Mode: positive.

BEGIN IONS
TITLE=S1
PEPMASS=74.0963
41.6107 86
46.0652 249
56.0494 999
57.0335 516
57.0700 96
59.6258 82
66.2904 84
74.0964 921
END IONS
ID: Likely formula C4H11N ([M+H]+, ion C4H12N+). The spectrum may be mixed. Elutes at 19.2 min. Collision energy 50.

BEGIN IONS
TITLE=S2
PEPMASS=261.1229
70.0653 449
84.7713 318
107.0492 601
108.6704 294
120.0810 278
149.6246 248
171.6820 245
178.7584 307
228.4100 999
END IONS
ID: The ion is C14H17N2O3+. Much of the strong signal is not assigned to this ion. Elutes at 19.2 min. Collision energy 50.

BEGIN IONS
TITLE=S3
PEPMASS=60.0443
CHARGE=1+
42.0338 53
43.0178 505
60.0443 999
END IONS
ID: Likely formula C2H5NO ([M+H]+, ion C2H6NO+). (p = 0.99). Elutes at 19.2 min. Collision energy 50.
Annotated peaks: 60.0443 precursor | 43.0178 C2H3O+ loss of NH3 | 42.0338 C2H4N+ loss of H2O
Ranked candidates for C2H5NO [M+H]+: Acetamide, CC(N)=O: 0.22 | other: 0.78

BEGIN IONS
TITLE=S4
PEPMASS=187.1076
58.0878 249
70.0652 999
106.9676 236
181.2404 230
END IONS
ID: Likely formula C8H14N2O3 ([M+H]+, ion C8H15N2O3+). Class: Carboxylic acids and derivatives. (p = 0.83). Elutes at 19.2 min. Collision energy 50.
Annotated peaks: 70.0652 C4H8N+
Ranked candidates for C8H14N2O3 [M+H]+: Alanyl-proline, CC(N)C(=O)N1CCCC1C(=O)O: 0.35 | Methyl prolylglycinate, COC(=O)CNC(=O)C1CCCN1: 0.04 | other: 0.61

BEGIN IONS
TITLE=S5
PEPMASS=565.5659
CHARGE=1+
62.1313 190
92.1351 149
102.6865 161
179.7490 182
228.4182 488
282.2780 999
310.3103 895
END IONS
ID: Likely formula C36H72N2O2 ([M+H]+, ion C36H73N2O2+). Elutes at 19.2 min. Collision energy 50.

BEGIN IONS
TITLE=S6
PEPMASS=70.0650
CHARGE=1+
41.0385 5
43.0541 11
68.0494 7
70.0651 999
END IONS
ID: The ion is C4H8N+. May be an in-source fragment. (p = 0.99). Elutes at 19.2 min. Collision energy 50.
Annotated peaks: 70.0651 precursor | 43.0541 C3H7+ loss of HCN | 41.0385 C3H5+ loss of CH3N

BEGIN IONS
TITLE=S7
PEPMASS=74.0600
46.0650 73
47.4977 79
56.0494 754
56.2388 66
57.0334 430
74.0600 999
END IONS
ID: Likely formula C3H7NO ([M+H]+, ion C3H8NO+). (p = 0.89). Elutes at 19.2 min. Collision energy 50.
Annotated peaks: 74.0600 precursor | 57.0334 C3H5O+ loss of NH3 | 56.0494 C3H6N+ loss of H2O | 46.0650 C2H8N+ loss of CO
Ranked candidates for C3H7NO [M+H]+: Aminoacetone, CC(=O)CN: 0.39 | Propanamide, CCC(N)=O: 0.09 | 2-aminoprop-2-en-1-ol, C=C(N)CO: 0.03 | other: 0.49

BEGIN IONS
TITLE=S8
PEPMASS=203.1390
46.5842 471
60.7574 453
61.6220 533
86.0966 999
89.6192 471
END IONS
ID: The ion is C9H19N2O3+. A better scan would help confirm this. Much of the strong signal is not assigned to this ion. Elutes at 19.2 min. Collision energy 50.

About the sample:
Species: Escherichia coli
Instrument: Thermo Orbitrap Exploris 240
Time: 4 h
Dose: 4x MIC
Strain: clinical isolate
Material: culture supernatant
Project: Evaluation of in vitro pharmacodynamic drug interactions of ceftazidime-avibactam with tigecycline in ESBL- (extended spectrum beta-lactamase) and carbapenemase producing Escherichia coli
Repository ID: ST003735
